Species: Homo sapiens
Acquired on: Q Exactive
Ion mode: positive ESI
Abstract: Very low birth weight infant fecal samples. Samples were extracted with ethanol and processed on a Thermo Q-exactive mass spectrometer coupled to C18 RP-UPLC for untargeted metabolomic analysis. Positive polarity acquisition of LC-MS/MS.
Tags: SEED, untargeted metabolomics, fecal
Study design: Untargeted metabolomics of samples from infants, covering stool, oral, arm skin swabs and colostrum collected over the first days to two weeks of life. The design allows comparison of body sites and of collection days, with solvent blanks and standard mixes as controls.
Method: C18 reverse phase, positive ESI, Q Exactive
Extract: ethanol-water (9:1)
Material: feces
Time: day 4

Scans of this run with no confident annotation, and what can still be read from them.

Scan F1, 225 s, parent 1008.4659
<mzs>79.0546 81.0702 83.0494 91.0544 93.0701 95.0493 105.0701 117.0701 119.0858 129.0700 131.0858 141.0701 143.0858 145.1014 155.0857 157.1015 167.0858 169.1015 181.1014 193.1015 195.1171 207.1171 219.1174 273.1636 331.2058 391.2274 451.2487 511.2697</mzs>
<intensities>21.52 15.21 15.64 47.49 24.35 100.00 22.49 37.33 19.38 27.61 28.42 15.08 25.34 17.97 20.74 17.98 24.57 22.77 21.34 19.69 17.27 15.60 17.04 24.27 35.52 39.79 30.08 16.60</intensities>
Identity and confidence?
By mass alone: 169.1015 C13H13+, 157.1015 C12H13+, 155.0857 C12H11+, 145.1014 C11H13+, 143.0858 C11H11+, 141.0701 C11H9+, 131.0858 C10H11+, 129.0700 C10H9+, 119.0858 C9H11+, 117.0701 C9H9+, 105.0701 C8H9+, 93.0701 C7H9+, 91.0544 C7H7+, 81.0702 C6H9+, 79.0546 C6H7+. Often a marker: 91.0544 (benzyl or tropylium); isomers are possible.

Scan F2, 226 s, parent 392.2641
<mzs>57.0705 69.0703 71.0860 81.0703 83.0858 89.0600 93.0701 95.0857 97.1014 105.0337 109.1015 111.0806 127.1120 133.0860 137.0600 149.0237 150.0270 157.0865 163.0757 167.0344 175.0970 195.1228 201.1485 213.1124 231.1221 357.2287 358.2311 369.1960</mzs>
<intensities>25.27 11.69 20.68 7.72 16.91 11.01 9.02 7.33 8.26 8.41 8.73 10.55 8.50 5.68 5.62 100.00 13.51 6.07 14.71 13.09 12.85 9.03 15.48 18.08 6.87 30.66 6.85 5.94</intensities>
<annotation>"C4H9+" "C5H9+" "C5H11+" "C6H9+" "C6H11+" "C4H9O2+" "C7H9+" "C7H11+" "C7H13+" "C7H5O+" "C8H13+" "C7H11O+" "C8H15O+" "C6H13O3+" "C8H9O2+" "C8H5O3+" "" "C8H13O3+" "C10H11O2+" "C8H7O4+" "C8H15O4+" "C8H19O5+" "C11H21O3+" "C11H17O4+" "C11H19O5+" "C19H33O6+" "" ""</annotation>
Which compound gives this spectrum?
Best ion formula, uncertain: C19H38NO7+.

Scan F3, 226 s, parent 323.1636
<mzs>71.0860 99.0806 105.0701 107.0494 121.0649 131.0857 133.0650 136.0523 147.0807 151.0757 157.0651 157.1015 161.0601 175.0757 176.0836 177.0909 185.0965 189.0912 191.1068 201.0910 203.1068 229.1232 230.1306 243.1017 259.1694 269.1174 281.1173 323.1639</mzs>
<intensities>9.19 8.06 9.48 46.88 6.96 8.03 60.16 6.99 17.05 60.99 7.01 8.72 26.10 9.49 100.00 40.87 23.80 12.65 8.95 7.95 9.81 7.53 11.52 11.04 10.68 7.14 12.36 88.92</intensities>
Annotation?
Losses from the precursor: C3H6 to 281.1173. Tentative formulas, best first: C21H23O3+ (100% of fragment height). Under C21H23O3+: fragment formulas: 281.1173 C18H17O3+, 269.1174 C17H17O3+, 243.1017 C15H15O3+, 229.1232 C15H17O2+, 203.1068 C13H15O2+, 201.0910 C13H13O2+, 191.1068 C12H15O2+, 189.0912 C12H13O2+, 185.0965 C13H13O+, 177.0909 C11H13O2+, 175.0757 C11H11O2+, 161.0601 C10H9O2+, 157.1015 C12H13+, 157.0651 C11H9O+, 151.0757 C9H11O2+, 147.0807 C10H11O+, 133.0650 C9H9O+, 131.0857 C10H11+, 121.0649 C8H9O+, 107.0494 C7H7O+, 105.0701 C8H9+, 99.0806 C6H11O+, 71.0860 C5H11+.

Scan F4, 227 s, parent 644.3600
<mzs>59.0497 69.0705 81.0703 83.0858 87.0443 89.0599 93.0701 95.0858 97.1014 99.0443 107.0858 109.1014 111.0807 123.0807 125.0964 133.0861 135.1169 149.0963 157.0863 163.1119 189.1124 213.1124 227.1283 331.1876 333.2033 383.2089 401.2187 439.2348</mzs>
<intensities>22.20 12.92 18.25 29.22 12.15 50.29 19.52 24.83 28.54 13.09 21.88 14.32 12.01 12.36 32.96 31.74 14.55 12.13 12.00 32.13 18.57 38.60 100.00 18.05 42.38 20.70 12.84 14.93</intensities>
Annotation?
By mass alone: 135.1169 C10H15+, 109.1014 C8H13+, 107.0858 C8H11+, 97.1014 C7H13+, 95.0858 C7H11+, 93.0701 C7H9+, 89.0599 C4H9O2+, 87.0443 C4H7O2+, 83.0858 C6H11+, 81.0703 C6H9+, 69.0705 C5H9+, 59.0497 C3H7O+. Often a marker: 89.0599 (polyethylene glycol unit); isomers are possible.

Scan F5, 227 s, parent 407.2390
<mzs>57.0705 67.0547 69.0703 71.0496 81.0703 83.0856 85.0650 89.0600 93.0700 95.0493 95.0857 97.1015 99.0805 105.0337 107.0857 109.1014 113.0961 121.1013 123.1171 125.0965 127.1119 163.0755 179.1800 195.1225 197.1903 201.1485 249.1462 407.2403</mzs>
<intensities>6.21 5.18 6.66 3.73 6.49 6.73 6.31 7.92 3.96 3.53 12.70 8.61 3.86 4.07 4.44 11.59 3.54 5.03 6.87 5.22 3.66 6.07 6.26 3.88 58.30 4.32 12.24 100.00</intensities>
<annotation>"C4H9+" "C5H7+" "C5H9+" "C4H7O+" "C6H9+" "C6H11+" "C5H9O+" "" "C7H9+" "C6H7O+" "C7H11+" "C7H13+" "C6H11O+" "C7H5O+" "C8H11+" "C8H13+" "C7H13O+" "C9H13+" "C9H15+" "C8H13O+" "C8H15O+" "C10H11O2+" "C13H23+" "C8H19O5+" "C13H25O+" "C11H21O3+" "C13H22NaO3+" "C21H36NaO6+ (precursor)"</annotation>
Best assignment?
Best ion formula, uncertain: C21H36NaO6+. This ion alone may not settle the call.

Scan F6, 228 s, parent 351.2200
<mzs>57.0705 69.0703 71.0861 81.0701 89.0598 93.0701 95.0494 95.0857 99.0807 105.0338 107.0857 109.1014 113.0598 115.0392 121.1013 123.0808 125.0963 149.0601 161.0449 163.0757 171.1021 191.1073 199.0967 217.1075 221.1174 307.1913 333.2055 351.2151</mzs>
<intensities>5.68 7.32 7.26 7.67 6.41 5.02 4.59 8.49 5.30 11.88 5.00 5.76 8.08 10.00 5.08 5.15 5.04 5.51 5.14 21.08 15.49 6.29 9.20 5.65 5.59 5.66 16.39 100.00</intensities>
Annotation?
By mass alone: 121.1013 C9H13+, 115.0392 C5H7O3+, 109.1014 C8H13+, 107.0857 C8H11+, 95.0857 C7H11+, 93.0701 C7H9+, 89.0598 C4H9O2+, 81.0701 C6H9+, 71.0861 C5H11+, 69.0703 C5H9+, 57.0705 C4H9+. Often a marker: 89.0598 (polyethylene glycol unit); isomers are possible.

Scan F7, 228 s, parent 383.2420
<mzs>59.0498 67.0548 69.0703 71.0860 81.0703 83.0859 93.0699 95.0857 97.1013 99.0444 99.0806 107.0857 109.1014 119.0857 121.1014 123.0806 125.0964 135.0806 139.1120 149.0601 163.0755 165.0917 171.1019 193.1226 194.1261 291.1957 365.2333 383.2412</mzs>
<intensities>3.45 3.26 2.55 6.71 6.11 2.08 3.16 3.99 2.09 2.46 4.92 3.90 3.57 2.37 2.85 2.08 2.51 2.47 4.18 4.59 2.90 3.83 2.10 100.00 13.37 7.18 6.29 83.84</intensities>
<annotation>"" "" "" "C5H11+" "C6H9+" "" "" "" "" "" "C6H11O+" "" "" "" "" "" "" "" "C9H15O+" "C9H9O2+" "" "" "" "C12H17O2+" "" "C18H27O3+" "C21H33O5+" "C21H35O6+ (precursor)"</annotation>
Best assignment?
Likely formula C21H34O6 ([M+H]+, ion C21H35O6+).

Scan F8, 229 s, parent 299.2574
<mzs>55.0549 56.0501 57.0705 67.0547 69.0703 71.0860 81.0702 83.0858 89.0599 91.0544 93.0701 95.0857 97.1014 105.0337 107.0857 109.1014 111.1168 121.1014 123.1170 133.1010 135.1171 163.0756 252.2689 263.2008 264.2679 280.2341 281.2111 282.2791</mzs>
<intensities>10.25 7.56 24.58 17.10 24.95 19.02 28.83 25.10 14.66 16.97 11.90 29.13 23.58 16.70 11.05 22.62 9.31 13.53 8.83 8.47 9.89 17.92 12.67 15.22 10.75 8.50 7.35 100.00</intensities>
<annotation>"C4H7+" "" "C4H9+" "C5H7+" "C5H9+" "C5H11+" "C6H9+" "C6H11+" "" "C7H7+" "C7H9+" "C7H11+" "C7H13+" "" "C8H11+" "C8H13+" "C8H15+" "C9H13+" "C9H15+" "C10H13+" "C10H15+" "" "" "" "" "" "" ""</annotation>
What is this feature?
Composition C18H35O3+; not identified further.

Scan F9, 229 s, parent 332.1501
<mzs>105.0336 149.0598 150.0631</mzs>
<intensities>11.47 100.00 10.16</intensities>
<annotation>"C7H5O+" "C9H9O2+" ""</annotation>
Annotation?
Tentatively Diethylene glycol dibenzoate, O=C(OCCOCCOC(=O)c1ccccc1)c1ccccc1 (C18H18O5, [M+NH4]+).
Ranked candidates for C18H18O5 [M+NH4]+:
- Diethylene glycol dibenzoate, O=C(OCCOCCOC(=O)c1ccccc1)c1ccccc1: 0.70
- something else: 0.30

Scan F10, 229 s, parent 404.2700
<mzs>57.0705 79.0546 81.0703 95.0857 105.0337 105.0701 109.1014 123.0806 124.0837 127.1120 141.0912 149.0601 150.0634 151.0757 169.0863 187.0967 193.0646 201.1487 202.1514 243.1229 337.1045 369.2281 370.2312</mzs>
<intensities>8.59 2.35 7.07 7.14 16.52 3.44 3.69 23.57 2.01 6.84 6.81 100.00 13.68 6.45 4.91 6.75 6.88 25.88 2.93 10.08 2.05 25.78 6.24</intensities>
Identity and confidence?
By mass alone: 95.0857 C7H11+, 81.0703 C6H9+, 57.0705 C4H9+.

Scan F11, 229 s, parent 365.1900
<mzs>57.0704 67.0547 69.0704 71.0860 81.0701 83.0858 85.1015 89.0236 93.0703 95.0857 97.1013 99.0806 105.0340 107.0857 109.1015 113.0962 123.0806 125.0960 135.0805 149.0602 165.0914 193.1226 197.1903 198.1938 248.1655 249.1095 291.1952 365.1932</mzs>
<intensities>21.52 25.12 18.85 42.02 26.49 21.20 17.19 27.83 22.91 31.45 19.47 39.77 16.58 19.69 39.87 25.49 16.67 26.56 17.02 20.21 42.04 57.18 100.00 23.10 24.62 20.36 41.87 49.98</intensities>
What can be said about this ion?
By mass alone: 109.1015 C8H13+, 107.0857 C8H11+, 97.1013 C7H13+, 95.0857 C7H11+, 93.0703 C7H9+, 89.0236 C3H5O3+, 85.1015 C6H13+, 83.0858 C6H11+, 81.0701 C6H9+, 71.0860 C5H11+, 69.0704 C5H9+, 67.0547 C5H7+, 57.0704 C4H9+. Tentative formulas, best first: C19H29N2O3S+ (92% of fragment height).

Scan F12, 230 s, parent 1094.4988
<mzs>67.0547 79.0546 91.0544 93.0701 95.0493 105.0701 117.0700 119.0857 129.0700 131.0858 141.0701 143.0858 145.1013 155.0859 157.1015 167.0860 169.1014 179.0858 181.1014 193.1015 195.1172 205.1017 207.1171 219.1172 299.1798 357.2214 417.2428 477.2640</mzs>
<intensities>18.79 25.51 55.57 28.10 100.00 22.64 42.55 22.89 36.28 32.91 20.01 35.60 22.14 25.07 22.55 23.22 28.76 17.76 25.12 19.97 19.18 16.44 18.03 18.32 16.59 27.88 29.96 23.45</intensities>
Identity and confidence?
By mass alone: 169.1014 C13H13+, 157.1015 C12H13+, 155.0859 C12H11+, 145.1013 C11H13+, 143.0858 C11H11+, 141.0701 C11H9+, 131.0858 C10H11+, 129.0700 C10H9+, 119.0857 C9H11+, 117.0700 C9H9+, 105.0701 C8H9+, 93.0701 C7H9+, 91.0544 C7H7+, 79.0546 C6H7+, 67.0547 C5H7+. Often a marker: 91.0544 (benzyl or tropylium); isomers are possible.

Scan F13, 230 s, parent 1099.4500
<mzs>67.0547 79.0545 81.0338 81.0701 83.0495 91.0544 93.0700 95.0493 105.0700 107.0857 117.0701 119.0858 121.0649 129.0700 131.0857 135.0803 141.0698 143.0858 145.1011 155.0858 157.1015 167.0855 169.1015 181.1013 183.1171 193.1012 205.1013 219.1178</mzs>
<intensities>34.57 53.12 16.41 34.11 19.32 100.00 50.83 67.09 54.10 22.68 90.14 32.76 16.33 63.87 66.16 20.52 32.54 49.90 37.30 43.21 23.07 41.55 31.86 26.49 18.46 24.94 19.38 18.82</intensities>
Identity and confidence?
By mass alone: 169.1015 C13H13+, 157.1015 C12H13+, 155.0858 C12H11+, 145.1011 C11H13+, 143.0858 C11H11+, 141.0698 C11H9+, 131.0857 C10H11+, 129.0700 C10H9+, 119.0858 C9H11+, 117.0701 C9H9+, 107.0857 C8H11+, 105.0700 C8H9+, 93.0700 C7H9+, 91.0544 C7H7+, 81.0701 C6H9+, 79.0545 C6H7+, 67.0547 C5H7+. Often a marker: 91.0544 (benzyl or tropylium); isomers are possible.

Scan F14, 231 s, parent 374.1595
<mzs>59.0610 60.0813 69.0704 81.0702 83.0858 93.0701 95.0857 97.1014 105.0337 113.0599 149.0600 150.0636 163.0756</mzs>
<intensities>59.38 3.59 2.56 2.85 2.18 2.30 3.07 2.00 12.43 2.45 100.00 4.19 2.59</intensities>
<annotation>"" "" "" "" "" "" "" "" "C7H5O+" "" "C9H9O2+" "" ""</annotation>
Annotation?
Likely formula C20H20O6 ([M+NH4]+, ion C20H24NO6+).

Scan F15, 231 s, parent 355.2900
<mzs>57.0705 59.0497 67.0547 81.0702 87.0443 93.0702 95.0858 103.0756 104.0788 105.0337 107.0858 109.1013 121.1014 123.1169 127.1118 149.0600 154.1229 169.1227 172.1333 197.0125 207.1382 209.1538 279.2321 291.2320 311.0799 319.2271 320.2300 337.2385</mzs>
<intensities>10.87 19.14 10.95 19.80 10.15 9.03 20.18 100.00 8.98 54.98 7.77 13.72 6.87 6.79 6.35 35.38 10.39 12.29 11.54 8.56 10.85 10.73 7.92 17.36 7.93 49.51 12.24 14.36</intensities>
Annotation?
By mass alone: 123.1169 C9H15+, 121.1014 C9H13+, 109.1013 C8H13+, 107.0858 C8H11+, 95.0858 C7H11+, 93.0702 C7H9+, 87.0443 C4H7O2+, 81.0702 C6H9+, 67.0547 C5H7+, 59.0497 C3H7O+, 57.0705 C4H9+.

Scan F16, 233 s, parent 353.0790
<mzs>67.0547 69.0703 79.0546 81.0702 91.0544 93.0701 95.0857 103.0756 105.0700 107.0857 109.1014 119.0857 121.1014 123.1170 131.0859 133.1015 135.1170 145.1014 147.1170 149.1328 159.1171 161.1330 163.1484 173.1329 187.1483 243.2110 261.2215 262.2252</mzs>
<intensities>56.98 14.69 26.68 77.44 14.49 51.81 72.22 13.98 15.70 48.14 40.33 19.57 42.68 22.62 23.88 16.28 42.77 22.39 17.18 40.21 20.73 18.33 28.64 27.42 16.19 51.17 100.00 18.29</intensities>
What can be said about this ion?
By mass alone: 173.1329 C13H17+, 161.1330 C12H17+, 159.1171 C12H15+, 149.1328 C11H17+, 147.1170 C11H15+, 145.1014 C11H13+, 135.1170 C10H15+, 133.1015 C10H13+, 131.0859 C10H11+, 123.1170 C9H15+, 121.1014 C9H13+, 119.0857 C9H11+, 109.1014 C8H13+, 107.0857 C8H11+, 105.0700 C8H9+, 95.0857 C7H11+, 93.0701 C7H9+, 91.0544 C7H7+, 81.0702 C6H9+, 79.0546 C6H7+, 69.0703 C5H9+, 67.0547 C5H7+.

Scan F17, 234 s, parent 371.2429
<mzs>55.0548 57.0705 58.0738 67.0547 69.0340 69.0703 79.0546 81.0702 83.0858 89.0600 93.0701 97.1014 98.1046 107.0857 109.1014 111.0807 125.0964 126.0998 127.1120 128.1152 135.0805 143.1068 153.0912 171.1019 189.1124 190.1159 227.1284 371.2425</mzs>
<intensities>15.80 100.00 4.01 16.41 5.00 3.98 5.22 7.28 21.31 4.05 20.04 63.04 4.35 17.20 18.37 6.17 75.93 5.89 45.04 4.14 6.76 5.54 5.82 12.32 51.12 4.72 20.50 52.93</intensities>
<annotation>"C4H7+" "C4H9+" "" "C5H7+" "C4H5O+" "" "C6H7+" "C6H9+" "C6H11+" "C4H9O2+" "C7H9+" "C7H13+" "" "C8H11+" "C8H13+" "C7H11O+" "C8H13O+" "" "C8H15O+" "" "C9H11O+" "C8H15O2+" "C9H13O2+" "C9H15O3+" "C9H17O4+" "" "C12H19O4+" "C20H35O6+ (precursor)"</annotation>
Identity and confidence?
Best ion formula, uncertain: C20H35O6+.

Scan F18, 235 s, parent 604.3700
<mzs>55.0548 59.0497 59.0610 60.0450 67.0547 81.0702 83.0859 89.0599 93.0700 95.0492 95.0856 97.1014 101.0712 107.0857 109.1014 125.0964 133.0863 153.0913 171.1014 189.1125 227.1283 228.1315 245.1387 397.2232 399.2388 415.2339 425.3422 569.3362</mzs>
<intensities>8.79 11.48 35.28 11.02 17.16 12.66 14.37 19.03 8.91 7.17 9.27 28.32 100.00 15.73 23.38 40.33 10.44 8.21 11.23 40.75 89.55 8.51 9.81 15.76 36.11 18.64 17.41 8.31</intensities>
<annotation>"C4H7+" "C3H7O+" "" "" "C5H7+" "C6H9+" "C6H11+" "C4H9O2+" "C7H9+" "C6H7O+" "C7H11+" "C7H13+" "" "C8H11+" "C8H13+" "C8H13O+" "C6H13O3+" "C9H13O2+" "C9H15O3+" "C9H17O4+" "C12H19O4+" "" "C12H21O5+" "C21H33O7+" "C21H35O7+" "C21H35O8+" "C29H45O2+" "C30H49O10+"</annotation>
Best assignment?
Composition C30H54NO11+; not identified further.

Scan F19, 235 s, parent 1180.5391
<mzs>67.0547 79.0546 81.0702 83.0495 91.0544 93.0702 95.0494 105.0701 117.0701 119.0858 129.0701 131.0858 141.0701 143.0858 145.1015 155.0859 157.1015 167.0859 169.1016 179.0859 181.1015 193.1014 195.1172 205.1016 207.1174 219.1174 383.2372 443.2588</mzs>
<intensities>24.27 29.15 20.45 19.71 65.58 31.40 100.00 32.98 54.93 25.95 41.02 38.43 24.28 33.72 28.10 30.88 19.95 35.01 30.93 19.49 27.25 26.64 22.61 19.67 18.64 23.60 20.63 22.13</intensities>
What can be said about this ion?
By mass alone: 169.1016 C13H13+, 157.1015 C12H13+, 155.0859 C12H11+, 145.1015 C11H13+, 143.0858 C11H11+, 141.0701 C11H9+, 131.0858 C10H11+, 129.0701 C10H9+, 119.0858 C9H11+, 117.0701 C9H9+, 105.0701 C8H9+, 93.0702 C7H9+, 91.0544 C7H7+, 81.0702 C6H9+, 79.0546 C6H7+, 67.0547 C5H7+. Often a marker: 91.0544 (benzyl or tropylium); isomers are possible.
